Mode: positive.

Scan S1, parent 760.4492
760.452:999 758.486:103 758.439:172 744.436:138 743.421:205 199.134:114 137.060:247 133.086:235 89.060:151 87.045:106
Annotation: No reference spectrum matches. No confident formula. Precursor loses NH3 to 743.421. Low-mass fragments fit 137.060 C8H9O2+. Observed at 264 s.

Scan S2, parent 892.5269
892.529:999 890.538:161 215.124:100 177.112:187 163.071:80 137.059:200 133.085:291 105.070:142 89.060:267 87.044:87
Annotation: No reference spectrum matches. No confident formula. Low-mass fragments fit 105.070 C8H9+, 89.060 C4H9O2+, 87.044 C4H7O2+. Often a marker: 89.060 (polyethylene glycol unit); isomers are possible. Observed at 267 s.

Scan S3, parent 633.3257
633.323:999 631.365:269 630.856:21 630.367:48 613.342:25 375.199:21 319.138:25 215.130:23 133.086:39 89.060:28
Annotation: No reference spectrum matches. No confident formula. Low-mass fragments fit 89.060 C4H9O2+. Observed at 259 s.

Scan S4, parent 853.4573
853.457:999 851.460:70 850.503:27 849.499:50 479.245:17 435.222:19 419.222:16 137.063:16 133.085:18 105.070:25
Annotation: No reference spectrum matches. No confident formula. Low-mass fragments fit 105.070 C8H9+. Observed at 265 s.

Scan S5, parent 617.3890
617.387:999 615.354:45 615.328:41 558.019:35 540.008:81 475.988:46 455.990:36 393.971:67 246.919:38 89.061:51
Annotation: Tentative composition C30H58NaO11+. This scan alone may not settle the call. Observed at 258 s.

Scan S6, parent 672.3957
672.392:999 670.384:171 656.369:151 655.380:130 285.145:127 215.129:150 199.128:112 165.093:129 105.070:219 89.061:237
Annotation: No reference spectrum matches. No confident formula. Low-mass fragments fit 105.070 C8H9+. Observed at 261 s.

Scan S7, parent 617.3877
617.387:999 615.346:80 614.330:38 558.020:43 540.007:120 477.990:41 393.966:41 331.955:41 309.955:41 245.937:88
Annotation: Tentative composition C30H58NaO11+. This scan alone may not settle the call. Observed at 256 s.

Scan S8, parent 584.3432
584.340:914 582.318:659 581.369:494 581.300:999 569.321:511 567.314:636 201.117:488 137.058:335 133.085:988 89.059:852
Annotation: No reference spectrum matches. No confident formula. Precursor loses NH3 to 567.314. Low-mass fragments fit 89.059 C4H9O2+. Often a marker: 89.059 (polyethylene glycol unit); isomers are possible. Observed at 258 s.

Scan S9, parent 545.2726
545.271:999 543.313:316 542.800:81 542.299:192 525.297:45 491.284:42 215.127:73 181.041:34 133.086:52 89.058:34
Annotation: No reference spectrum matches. No confident formula. Observed at 256 s.

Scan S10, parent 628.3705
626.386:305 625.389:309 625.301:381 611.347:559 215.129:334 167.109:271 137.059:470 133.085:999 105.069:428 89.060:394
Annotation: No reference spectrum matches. No confident formula. Low-mass fragments fit 89.060 C4H9O2+. Often a marker: 89.060 (polyethylene glycol unit); isomers are possible. Observed at 260 s.

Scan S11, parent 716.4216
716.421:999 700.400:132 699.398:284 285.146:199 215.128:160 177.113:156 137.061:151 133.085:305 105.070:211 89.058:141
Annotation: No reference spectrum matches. No confident formula. Low-mass fragments fit 105.070 C8H9+. Observed at 262 s.

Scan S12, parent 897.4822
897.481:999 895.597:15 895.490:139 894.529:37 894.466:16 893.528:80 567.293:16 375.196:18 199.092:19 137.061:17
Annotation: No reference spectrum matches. No confident formula. Observed at 268 s.

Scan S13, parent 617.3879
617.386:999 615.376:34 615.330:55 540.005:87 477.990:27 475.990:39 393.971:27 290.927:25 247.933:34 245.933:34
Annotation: Tentative composition C30H58NaO11+. This scan alone may not settle the call. Observed at 256 s.

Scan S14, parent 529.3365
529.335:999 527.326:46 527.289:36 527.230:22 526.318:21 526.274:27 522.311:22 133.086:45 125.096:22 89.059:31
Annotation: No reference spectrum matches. No confident formula. Low-mass fragments fit 89.059 C4H9O2+. Often a marker: 89.059 (polyethylene glycol unit); isomers are possible. Observed at 255 s.

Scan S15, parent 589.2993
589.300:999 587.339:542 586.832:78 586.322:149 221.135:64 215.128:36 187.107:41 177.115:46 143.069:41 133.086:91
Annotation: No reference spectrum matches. No confident formula. Observed at 258 s.
